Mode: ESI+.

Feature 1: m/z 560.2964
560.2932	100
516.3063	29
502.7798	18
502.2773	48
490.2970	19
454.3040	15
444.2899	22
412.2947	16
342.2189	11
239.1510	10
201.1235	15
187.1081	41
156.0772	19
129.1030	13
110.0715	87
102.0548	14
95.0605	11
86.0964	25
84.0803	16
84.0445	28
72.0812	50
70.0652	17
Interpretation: Mass differences fit CO2 to 516.3063. Low-mass fragments fit 156.0772 C6H10N3O2+, 110.0715 C5H8N3+, 102.0548 C4H8NO2+, 95.0605 C5H7N2+, 86.0964 C5H12N+, 84.0803 C5H10N+, 84.0445 C4H6NO+, 72.0812 C4H10N+, 70.0652 C4H8N+. No confident formula. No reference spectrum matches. The spectrum may be mixed. tR 511 s. Collision energy 32.

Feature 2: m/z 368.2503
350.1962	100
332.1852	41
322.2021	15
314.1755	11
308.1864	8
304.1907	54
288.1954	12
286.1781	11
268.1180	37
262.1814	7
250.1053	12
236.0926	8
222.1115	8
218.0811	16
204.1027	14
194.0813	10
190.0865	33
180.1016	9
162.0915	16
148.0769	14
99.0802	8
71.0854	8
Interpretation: Low-mass fragments fit 99.0802 C6H11O+, 71.0854 C5H11+. No confident formula. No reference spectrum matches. The spectrum may be mixed. tR 511 s. Collision energy 32.

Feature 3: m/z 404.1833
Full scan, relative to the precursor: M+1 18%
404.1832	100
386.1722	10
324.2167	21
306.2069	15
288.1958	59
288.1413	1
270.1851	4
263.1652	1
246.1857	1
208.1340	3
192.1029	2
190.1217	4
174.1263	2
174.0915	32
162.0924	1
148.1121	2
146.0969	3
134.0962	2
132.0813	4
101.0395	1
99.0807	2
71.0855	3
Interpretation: Mass differences fit H2O to 386.1722, HPO3 to 324.2167, H3PO4 to 306.2069. Low-mass fragments fit 132.0813 C9H10N+, 71.0855 C5H11+. Candidate ion formulas, none certain: C19H31ClNO6+ (85% of fragment height). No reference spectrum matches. tR 512 s. Collision energy 32.

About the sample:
Organism or sample type: Homo sapiens
Instrument: Thermo Q Exactive HF-X Orbitrap
Study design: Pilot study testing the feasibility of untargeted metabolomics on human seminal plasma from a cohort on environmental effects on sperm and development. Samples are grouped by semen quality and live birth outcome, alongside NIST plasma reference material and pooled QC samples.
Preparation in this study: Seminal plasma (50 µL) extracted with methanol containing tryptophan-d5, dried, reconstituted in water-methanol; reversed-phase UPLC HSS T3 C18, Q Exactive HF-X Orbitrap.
Material: seminal plasma
Birth outcome: Live birth
Clinical group: low semen quality
Run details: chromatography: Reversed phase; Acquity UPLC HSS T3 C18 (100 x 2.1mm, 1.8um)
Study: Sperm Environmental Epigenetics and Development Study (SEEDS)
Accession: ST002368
